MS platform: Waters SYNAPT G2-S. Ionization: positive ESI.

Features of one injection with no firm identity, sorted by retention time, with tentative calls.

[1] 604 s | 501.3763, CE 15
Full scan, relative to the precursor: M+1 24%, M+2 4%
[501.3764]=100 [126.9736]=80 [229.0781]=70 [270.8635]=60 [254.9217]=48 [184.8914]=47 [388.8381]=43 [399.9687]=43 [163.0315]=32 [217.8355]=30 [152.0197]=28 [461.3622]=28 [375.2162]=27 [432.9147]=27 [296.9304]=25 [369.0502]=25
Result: Ion formula probably C26H54NaO7+. Another ion of the same compound would help confirm this. Much of the strong signal is not assigned to this ion.

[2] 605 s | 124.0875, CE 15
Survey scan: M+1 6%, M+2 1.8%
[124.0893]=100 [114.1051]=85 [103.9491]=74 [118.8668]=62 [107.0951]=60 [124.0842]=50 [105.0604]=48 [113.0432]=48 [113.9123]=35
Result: Ion formula probably C6H10N3+. A better scan would help confirm this. Much of the strong signal is not assigned to this ion.

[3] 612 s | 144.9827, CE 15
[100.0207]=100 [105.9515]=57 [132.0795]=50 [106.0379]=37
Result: Ion formula probably C5H2N2NaS+. Much of the strong signal is not assigned to this ion. The spectrum may be mixed.

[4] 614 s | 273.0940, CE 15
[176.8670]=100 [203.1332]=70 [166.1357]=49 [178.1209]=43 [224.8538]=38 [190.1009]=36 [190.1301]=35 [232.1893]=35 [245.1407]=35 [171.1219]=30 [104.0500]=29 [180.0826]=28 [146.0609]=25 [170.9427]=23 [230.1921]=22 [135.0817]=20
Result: Low-mass fragments fit 135.0817 C9H11O+, 104.0500 C7H6N+. The spectrum may be mixed.

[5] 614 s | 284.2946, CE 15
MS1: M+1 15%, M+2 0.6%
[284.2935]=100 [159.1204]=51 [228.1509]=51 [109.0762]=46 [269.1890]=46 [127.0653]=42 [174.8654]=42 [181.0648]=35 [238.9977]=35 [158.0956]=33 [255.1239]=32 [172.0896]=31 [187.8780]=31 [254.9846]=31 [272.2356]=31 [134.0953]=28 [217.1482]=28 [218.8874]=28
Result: Ion formula probably C18H38NO+. A better scan would help confirm this. Much of the strong signal is not assigned to this ion.

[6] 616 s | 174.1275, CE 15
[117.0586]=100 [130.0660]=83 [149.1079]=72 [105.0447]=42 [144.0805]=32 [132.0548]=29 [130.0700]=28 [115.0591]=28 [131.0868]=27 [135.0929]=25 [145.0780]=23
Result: Ion formula probably C12H16N+. Much of the strong signal is not assigned to this ion. The spectrum may be mixed.

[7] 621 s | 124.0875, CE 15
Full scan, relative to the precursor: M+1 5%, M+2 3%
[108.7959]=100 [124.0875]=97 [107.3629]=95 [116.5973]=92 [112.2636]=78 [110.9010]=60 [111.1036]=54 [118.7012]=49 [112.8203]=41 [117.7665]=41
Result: Composition C6H10N3+; not identified further. A better scan would help confirm this. Much of the strong signal is not assigned to this ion.

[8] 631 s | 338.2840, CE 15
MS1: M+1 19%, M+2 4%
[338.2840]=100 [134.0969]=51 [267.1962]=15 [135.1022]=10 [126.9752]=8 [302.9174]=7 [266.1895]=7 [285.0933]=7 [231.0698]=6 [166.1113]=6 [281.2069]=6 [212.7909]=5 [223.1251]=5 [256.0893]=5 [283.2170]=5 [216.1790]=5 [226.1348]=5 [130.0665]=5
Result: Ion formula probably C24H36N+. A better scan would help confirm this.
Annotated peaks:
- 130.0665 = C9H8N+
- 134.0969 = C9H12N+
- 266.1895 = C19H24N+ (loss of C5H12)
- 338.2840 = C24H36N+ precursor
Ranked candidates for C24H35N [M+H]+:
- 4-butyl-N-[4-(2,4,4-trimethylpentan-2-yl)phenyl]aniline, CCCCc1ccc(Nc2ccc(C(C)(C)CC(C)(C)C)cc2)cc1: 0.23
- not listed: 0.77

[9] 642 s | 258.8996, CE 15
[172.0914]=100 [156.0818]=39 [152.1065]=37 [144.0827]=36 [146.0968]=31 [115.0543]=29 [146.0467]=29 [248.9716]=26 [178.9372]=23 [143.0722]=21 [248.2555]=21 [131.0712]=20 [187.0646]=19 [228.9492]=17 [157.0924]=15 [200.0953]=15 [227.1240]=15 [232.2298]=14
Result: Unknown. The spectrum may be mixed.

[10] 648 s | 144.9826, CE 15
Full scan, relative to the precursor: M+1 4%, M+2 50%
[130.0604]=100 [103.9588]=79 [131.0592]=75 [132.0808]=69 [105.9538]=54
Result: Ion formula probably C5H2N2NaS+. A better scan would help confirm this. Much of the strong signal is not assigned to this ion.

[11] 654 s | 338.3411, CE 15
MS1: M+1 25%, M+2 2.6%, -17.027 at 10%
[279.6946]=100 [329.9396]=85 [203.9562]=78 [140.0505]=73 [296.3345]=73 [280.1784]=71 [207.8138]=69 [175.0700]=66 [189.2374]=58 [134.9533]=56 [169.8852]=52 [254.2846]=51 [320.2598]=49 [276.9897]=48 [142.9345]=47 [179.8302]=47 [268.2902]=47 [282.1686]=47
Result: Ion formula probably C22H44NO+. A better scan would help confirm this. Much of the strong signal is not assigned to this ion.

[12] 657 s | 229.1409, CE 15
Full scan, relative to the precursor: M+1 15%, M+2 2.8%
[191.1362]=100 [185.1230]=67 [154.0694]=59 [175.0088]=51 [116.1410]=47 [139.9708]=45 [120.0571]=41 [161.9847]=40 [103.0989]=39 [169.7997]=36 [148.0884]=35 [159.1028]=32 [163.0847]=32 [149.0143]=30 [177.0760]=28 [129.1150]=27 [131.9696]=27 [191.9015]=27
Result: Low-mass fragments fit 103.0989 C3H11N4+.

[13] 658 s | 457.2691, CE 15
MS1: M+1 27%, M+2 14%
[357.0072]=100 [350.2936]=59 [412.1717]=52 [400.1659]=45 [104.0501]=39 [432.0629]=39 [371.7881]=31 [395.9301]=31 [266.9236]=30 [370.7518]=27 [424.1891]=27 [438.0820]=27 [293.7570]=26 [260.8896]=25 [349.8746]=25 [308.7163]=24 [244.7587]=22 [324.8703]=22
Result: Ion formula probably C26H42KO4+. Another ion of the same compound would help confirm this. Much of the strong signal is not assigned to this ion.

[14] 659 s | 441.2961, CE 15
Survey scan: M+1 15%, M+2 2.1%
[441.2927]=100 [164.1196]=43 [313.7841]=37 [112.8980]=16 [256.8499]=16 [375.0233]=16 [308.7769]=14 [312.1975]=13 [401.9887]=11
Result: Ion formula probably C26H42NaO4+. Another ion of the same compound would help confirm this.

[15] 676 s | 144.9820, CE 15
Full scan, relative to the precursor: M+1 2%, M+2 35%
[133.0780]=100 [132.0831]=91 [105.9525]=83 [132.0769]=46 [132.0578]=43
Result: Ion formula probably C5H2N2NaS+. A better scan would help confirm this. Much of the strong signal is not assigned to this ion.

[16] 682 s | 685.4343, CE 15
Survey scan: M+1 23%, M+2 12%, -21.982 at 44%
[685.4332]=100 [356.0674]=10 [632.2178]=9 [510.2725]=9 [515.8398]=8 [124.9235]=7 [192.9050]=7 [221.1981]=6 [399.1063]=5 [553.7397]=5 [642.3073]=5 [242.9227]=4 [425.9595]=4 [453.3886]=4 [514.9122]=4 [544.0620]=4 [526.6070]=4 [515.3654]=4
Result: Composition C42H63NaO4P+; not identified further. Another ion of the same compound would help confirm this.

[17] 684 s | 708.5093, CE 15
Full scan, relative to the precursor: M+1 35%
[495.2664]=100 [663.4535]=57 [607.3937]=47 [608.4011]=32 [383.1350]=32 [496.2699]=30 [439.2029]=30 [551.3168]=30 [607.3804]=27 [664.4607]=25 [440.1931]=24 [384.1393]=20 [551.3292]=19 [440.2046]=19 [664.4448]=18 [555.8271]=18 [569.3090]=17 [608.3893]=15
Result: Precursor loses C2H7N to 663.4535. Ranked ion formulas (unconfirmed): C37H76NO7P2+, score 0.36.

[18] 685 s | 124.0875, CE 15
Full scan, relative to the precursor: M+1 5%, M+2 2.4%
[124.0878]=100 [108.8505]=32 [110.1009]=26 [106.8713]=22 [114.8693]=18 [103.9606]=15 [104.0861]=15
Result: Ion formula probably C6H10N3+. A better scan would help confirm this. Much of the strong signal is not assigned to this ion.

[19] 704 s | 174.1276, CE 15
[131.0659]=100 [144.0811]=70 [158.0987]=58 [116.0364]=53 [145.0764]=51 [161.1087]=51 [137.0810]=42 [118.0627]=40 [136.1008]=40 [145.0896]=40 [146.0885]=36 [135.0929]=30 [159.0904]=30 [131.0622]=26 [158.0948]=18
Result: Ion formula probably C12H16N+. Much of the strong signal is not assigned to this ion. The spectrum may be mixed.

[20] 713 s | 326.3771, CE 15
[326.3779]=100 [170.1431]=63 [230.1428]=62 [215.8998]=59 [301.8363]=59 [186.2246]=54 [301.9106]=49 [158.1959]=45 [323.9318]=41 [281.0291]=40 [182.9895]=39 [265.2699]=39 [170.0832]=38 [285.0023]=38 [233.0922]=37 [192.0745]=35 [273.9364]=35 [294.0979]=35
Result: Ion formula probably C22H48N+. A better scan would help confirm this. Much of the strong signal is not assigned to this ion. The spectrum may be mixed.

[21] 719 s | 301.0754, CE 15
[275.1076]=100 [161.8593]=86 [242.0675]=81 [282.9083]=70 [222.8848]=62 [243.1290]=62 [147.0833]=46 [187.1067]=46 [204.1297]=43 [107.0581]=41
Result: Composition C18H15NaOP+; not identified further. Another ion of the same compound would help confirm this. Much of the strong signal is not assigned to this ion. The spectrum may be mixed.

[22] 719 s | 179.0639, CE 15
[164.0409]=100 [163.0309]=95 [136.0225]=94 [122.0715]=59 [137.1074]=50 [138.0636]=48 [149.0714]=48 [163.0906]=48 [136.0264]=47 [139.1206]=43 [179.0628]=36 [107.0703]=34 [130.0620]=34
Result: Composition C9H11N2S+; not identified further. A better scan would help confirm this. The spectrum may be mixed.

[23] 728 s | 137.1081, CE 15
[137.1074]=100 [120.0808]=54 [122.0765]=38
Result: Likely formula C8H12N2 ([M+H]+, ion C8H13N2+). A better scan would help confirm this. The spectrum may be mixed.
Annotated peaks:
- 120.0808 = C8H10N+ (loss of NH3)
- 137.1074 = C8H13N2+ precursor
Ranked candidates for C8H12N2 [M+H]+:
- 3,7-dimethyl-2H-azepin-5-amine, CC1=CC(N)=CC(C)=NC1: 0.12
- 1-N-methylcyclohepta-1,3,6-triene-1,3-diamine, CNC1=CC(N)=CCC=C1: 0.05
- 3,6-dimethyl-2-methylidenepyridin-1-amine, C=C1C(C)=CC=C(C)N1N: 0.04
- not listed: 0.79

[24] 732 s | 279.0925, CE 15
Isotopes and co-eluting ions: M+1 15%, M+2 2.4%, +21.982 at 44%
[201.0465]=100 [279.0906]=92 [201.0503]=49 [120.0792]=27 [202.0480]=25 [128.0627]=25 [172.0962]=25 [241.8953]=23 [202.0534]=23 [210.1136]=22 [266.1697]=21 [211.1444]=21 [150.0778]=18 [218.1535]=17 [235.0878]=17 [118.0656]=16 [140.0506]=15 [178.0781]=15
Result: Precursor loses C6H6 to 201.0465. Low-mass fragments fit 118.0656 C8H8N+.

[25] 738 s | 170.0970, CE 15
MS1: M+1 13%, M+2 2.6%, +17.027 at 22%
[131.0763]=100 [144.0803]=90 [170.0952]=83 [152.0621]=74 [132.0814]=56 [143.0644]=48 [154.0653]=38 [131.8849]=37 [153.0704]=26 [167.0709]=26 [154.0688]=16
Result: Precursor loses NH3 to 153.0704.
